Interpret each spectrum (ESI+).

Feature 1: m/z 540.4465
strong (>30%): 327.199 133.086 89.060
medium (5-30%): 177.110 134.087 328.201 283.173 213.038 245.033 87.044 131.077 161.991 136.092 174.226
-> Ion formula probably C28H62NO8+. tR 8.3 min.

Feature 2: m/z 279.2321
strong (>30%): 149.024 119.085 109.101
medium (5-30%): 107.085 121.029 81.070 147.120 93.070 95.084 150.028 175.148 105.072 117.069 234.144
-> Composition C18H31O2+; not identified further. tR 8.5 min.

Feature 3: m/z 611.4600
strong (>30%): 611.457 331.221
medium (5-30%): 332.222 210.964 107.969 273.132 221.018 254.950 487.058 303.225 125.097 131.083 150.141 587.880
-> No confident match or formula. tR 11.0 min.

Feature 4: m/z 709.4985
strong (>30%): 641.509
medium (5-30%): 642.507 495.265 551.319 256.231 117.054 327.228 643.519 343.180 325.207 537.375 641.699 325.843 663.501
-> Fragments with one fitting formula: 117.054 C5H9O3+. tR 12.2 min.

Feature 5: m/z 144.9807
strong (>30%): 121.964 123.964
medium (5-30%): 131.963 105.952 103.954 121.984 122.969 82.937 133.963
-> Reads as inorganic or metal-containing ion. Estimated probability 0.80. tR 13.4 min.

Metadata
Organism or sample type: Homo sapiens
MS platform: maXis
Sample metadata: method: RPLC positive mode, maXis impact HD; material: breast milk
Study: human breast milk metabolomics (positive mode)
Keywords: breast milk, prenatal, drugs
